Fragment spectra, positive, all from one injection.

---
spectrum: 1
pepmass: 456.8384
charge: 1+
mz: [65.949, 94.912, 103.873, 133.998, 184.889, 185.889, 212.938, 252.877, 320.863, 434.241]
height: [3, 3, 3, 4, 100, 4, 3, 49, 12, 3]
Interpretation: Likely inorganic or metal-containing ion. Eluted at 9.0 min.

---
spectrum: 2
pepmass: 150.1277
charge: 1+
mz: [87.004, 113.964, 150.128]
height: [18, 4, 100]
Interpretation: Tentative composition C10H16N+. Eluted at 8.9 min.

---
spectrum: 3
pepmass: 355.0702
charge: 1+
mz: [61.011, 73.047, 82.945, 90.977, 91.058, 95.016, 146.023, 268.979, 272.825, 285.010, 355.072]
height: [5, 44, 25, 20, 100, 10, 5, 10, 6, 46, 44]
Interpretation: Likely siloxane background ion. Eluted at 8.9 min.

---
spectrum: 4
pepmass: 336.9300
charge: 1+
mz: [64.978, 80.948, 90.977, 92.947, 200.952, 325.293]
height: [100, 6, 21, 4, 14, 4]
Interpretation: Likely inorganic or metal-containing ion. Eluted at 8.9 min.

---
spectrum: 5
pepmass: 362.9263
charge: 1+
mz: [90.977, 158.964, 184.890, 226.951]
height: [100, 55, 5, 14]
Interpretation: Likely inorganic or metal-containing ion. Eluted at 9.0 min.

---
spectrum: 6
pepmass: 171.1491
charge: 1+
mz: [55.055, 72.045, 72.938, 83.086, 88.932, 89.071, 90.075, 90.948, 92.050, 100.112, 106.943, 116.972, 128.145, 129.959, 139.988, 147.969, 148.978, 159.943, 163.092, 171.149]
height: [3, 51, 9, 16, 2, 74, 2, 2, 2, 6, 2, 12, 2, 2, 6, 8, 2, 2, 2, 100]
ann: ["C4H7+", "C3H6NO+", null, "C6H11+", null, "C3H9N2O+", null, null, null, "C6H14N+", null, null, null, null, null, null, null, null, null, "C9H19N2O+ precursor"]
Interpretation: Tentatively 3-Cyclohexyl-1,1-dimethylurea, CN(C)C(=O)NC1CCCCC1 (C9H18N2O, [M+H]+). Eluted at 9.1 min.
Possible structures for C9H18N2O [M+H]+ (probability): 3-Cyclohexyl-1,1-dimethylurea, CN(C)C(=O)NC1CCCCC1 0.58; not listed 0.42

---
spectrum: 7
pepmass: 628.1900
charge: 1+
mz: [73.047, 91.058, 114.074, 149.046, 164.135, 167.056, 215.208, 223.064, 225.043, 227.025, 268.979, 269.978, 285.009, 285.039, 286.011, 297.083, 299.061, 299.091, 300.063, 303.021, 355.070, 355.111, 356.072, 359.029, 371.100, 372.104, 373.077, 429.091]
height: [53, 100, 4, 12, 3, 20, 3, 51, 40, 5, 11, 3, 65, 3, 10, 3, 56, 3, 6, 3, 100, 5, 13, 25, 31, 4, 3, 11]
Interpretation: Likely siloxane background ion. Eluted at 8.8 min.

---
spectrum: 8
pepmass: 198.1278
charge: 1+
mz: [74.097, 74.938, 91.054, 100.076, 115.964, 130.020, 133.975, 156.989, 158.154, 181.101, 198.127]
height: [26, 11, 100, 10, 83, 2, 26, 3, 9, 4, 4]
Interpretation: Ion formula C14H16N+; adduct and structure open. Much of the strong signal is not assigned to this ion. Eluted at 8.8 min.

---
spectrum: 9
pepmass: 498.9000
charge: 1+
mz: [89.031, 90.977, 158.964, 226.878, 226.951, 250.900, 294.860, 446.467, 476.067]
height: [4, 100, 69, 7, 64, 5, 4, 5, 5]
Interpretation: Probably not a sample metabolite as such: salt cluster ion, C7H3O10F6Na6+. Eluted at 8.8 min.

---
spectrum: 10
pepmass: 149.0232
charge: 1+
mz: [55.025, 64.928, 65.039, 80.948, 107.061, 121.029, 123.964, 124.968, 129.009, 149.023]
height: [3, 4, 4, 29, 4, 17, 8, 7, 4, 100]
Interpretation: Ion formula C8H5O3+; adduct and structure open. Eluted at 9.1 min.

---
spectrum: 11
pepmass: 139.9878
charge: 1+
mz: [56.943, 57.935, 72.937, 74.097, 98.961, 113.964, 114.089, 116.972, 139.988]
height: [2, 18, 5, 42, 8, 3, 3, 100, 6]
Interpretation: Likely inorganic or metal-containing ion. This scan alone may not settle the call. Eluted at 8.9 min.

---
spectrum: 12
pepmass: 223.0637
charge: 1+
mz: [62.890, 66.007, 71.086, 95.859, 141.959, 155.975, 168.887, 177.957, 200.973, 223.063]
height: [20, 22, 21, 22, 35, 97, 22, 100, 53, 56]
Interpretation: Likely inorganic or metal-containing ion. Eluted at 8.9 min.

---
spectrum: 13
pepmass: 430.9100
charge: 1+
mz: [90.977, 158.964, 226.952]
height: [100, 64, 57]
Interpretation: Likely inorganic or metal-containing ion. Eluted at 8.9 min.

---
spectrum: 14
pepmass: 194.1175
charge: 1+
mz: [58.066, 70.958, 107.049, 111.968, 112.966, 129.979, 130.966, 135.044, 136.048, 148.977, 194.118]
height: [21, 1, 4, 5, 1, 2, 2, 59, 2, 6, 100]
ann: ["C3H8N+", null, "C7H7O+", null, null, null, null, "C8H7O2+", null, null, "C11H16NO2+ precursor"]
Interpretation: Tentatively (4-carboxyphenyl)methyl-trimethylazanium, C[N+](C)(C)Cc1ccc(C(=O)O)cc1 or a related isomer (C11H16NO2, [M]+). Eluted at 9.0 min.
Possible structures for C11H16NO2 [M]+ (probability): (4-carboxyphenyl)methyl-trimethylazanium, C[N+](C)(C)Cc1ccc(C(=O)O)cc1 0.35; (3-carboxyphenyl)methyl-trimethylazanium, C[N+](C)(C)Cc1cccc(C(=O)O)c1 0.06; not listed 0.59

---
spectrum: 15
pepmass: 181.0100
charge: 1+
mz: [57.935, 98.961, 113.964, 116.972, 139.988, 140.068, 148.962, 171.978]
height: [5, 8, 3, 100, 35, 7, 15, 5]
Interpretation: Likely inorganic or metal-containing ion. Eluted at 8.9 min.

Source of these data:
Organism or sample type: Rattus norvegicus
Acquired on: Q Exactive
Preparation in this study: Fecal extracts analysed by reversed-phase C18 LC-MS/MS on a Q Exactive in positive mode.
Sample metadata: material: feces; treatment: prebiotic diet; setting: chronic disruption of rhythms
Project: ONR Primary - Rat - fecal
Keywords: ONR, Stool, metabolomics, sleep, GNPS
